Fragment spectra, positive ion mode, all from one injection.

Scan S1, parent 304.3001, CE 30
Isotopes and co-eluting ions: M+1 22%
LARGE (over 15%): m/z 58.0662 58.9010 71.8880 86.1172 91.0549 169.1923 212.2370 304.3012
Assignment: Tentatively Benzododecinium, CCCCCCCCCCCC[N+](C)(C)Cc1ccccc1 or a related isomer (C21H38N, [M]+). RT = 0.8 min

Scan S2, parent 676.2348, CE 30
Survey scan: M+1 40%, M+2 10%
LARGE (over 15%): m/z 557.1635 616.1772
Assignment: Ranked ion formulas (unconfirmed): C43H34NO7+, score 0.24. RT = 0.8 min

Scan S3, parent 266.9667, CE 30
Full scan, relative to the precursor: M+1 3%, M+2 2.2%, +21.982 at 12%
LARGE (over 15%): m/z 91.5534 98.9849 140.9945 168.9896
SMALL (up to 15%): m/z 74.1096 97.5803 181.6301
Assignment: Composition C3H9O10P2+; not identified further. This scan alone may not settle the call. RT = 0.9 min

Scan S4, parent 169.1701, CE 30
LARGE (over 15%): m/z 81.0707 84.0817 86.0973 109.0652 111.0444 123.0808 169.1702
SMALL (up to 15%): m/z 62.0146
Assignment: Ion formula probably C10H21N2+. This spectrum alone may not be enough to confirm it. The spectrum may be mixed. RT = 0.9 min

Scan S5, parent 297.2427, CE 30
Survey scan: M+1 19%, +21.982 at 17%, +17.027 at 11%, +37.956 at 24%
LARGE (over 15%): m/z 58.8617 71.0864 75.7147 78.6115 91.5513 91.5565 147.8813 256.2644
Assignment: Ion formula probably C18H33O3+. This scan alone may not settle the call. Much of the strong signal is not assigned to this ion. RT = 0.9 min

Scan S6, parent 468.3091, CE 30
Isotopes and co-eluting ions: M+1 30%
LARGE (over 15%): m/z 91.5523 184.0737 [C5H15NO4P+] 252.0683
SMALL (up to 15%): m/z 50.2111 51.1487 68.4513 69.6648 138.5662
Assignment: Composition C22H47NO7P+; not identified further. Class: Glycerophospholipids. This scan alone may not settle the call. Confidence 0.98. RT = 0.9 min

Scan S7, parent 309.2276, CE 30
LARGE (over 15%): m/z 53.0410 59.0501 [C3H7O+] 71.0865 [C5H11+] 81.1129 81.8867 97.1014 [C7H13+]
Assignment: [M+H]+ of C15H32O6, probably PPG (5), CC(O)COC(C)COC(C)COC(C)COC(C)CO. Confidence 0.74. The spectrum may be mixed. RT = 0.9 min.
Chance of each structure for C15H32O6 [M+H]+: PPG (5), CC(O)COC(C)COC(C)COC(C)COC(C)CO (0.74); something else (0.26)

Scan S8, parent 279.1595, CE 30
LARGE (over 15%): m/z 57.0708 [C4H9+] 149.0235 [C8H5O3+]
SMALL (up to 15%): m/z 62.0541 94.1121 95.0858 [C7H11+] 125.0457 196.1022
Assignment: Tentatively Dibutyl phthalate, CCCCOC(=O)c1ccccc1C(=O)OCCCC or a related isomer (C16H22O4, [M+H]+). Class: Benzene and substituted derivatives. Confidence 0.56. The spectrum may be mixed. RT = 0.9 min.
Chance of each structure for C16H22O4 [M+H]+: Dibutyl phthalate, CCCCOC(=O)c1ccccc1C(=O)OCCCC (0.56); Diisobutyl phthalate, CC(C)COC(=O)c1ccccc1C(=O)OCC(C)C (0.12); MEHP, CCCCC(CC)COC(=O)c1ccccc1C(=O)O (0.03); Octyl hydrogen phthalate, CCCCCCCCOC(=O)c1ccccc1C(=O)O (0.03); something else (0.26)

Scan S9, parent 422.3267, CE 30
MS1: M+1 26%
LARGE (over 15%): m/z 80.9554 85.0290 [C4H5O2+] 95.0863 [C7H11+] 129.0072 [C4H3NO4+•] 357.2852 422.3267 [C25H44NO4+ precursor]
Assignment: Ion formula probably C25H44NO4+. Confidence 0.53. RT = 0.9 min

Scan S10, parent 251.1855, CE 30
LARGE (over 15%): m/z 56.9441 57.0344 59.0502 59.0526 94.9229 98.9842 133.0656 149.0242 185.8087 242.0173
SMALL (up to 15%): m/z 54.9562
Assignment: [M+H]+ of C12H26O5; best candidate, uncertain: Tetrapropylene glycol, CC(O)COC(C)COC(C)COC(C)CO. Much of the strong signal is not assigned to this ion. The spectrum may be mixed. RT = 0.9 min

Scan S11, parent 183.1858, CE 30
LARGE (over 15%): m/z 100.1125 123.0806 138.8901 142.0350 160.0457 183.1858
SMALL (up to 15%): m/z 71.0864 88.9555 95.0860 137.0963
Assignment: Fragments with one fitting formula: 100.1125 C6H14N+, 95.0860 C7H11+, 71.0864 C5H11+. The spectrum may be mixed. RT = 0.9 min

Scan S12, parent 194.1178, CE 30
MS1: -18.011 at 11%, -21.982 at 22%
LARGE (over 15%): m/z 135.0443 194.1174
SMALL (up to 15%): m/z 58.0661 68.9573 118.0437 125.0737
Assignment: Losses from the precursor: C3H9N to 135.0443. Fragments with one fitting formula: 58.0661 C3H8N+. RT = 0.9 min

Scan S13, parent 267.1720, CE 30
LARGE (over 15%): m/z 98.9848 [H4O4P+] 140.9948 168.9895
SMALL (up to 15%): m/z 183.8896 192.9305
Assignment: Tentatively Tributyl phosphate, CCCCOP(=O)(OCCCC)OCCCC or a related isomer (C12H27O4P, [M+H]+). Class: Organic phosphoric acids and derivatives. Confidence 0.56. The spectrum may be mixed. RT = 0.9 min.
Chance of each structure for C12H27O4P [M+H]+: Tributyl phosphate, CCCCOP(=O)(OCCCC)OCCCC (0.32); Triisobutyl phosphate, CC(C)COP(=O)(OCC(C)C)OCC(C)C (0.04); something else (0.64)

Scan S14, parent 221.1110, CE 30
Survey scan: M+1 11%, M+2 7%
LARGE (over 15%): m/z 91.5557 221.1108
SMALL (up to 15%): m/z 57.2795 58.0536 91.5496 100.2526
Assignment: Ion formula probably C12H17N2S+. This scan alone may not settle the call. RT = 0.9 min

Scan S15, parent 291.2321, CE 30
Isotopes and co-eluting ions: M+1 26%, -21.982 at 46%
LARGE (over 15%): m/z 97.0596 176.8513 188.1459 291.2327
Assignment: Ion formula probably C19H31O2+. This ion alone may not settle the call. RT = 0.9 min

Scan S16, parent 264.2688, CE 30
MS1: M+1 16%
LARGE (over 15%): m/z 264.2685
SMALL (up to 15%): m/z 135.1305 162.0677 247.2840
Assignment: Ion formula probably C18H34N+. Possibly formed in the source. RT = 1.0 min

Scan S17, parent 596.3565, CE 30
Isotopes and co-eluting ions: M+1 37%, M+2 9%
LARGE (over 15%): m/z 184.0734 [C5H15NO4P+]
SMALL (up to 15%): m/z 55.9364 58.9791 249.1654 [C19H21+] 264.8031 461.3365
Assignment: Tentatively the lipid PC 20:1;O2 (C28H54NO10P, [M+H]+). Confidence 0.51. RT = 1.0 min

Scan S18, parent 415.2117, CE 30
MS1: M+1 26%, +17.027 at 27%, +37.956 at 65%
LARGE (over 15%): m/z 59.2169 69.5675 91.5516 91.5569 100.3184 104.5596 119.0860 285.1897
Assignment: Ion formula probably C24H31O6+. This scan alone may not settle the call. Much of the strong signal is not assigned to this ion. RT = 1.0 min

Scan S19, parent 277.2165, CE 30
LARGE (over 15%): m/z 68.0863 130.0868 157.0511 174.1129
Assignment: Ion formula probably C18H29O2+. Possibly formed in the source. Much of the strong signal is not assigned to this ion. The spectrum may be mixed. RT = 1.0 min

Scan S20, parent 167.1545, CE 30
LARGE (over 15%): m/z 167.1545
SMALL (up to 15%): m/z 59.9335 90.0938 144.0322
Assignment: Ion formula probably C10H19N2+. The spectrum may be mixed. RT = 1.0 min

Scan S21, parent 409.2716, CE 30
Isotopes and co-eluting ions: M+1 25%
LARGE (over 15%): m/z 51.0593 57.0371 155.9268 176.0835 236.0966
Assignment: Composition C22H42KO4+; not identified further. This ion alone may not settle the call. Much of the strong signal is not assigned to this ion. RT = 1.0 min

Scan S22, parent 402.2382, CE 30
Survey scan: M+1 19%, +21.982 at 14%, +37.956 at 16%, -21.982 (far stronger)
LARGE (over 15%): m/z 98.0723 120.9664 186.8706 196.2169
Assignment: Ion formula probably C18H38NNaO5P+. Much of the strong signal is not assigned to this ion. RT = 1.0 min

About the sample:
Organism or sample type: Homo sapiens
MS platform: Thermo Q Exactive Orbitrap
Sample: extract: methanol; material: whole blood; method: reversed-phase C18, positive mode; clinical group: healthy control; disease state: Healthy control; chromatography: Reversed phase; Phenomenex Kinetex C18 (30 x 2.1mm,1.7um)
Data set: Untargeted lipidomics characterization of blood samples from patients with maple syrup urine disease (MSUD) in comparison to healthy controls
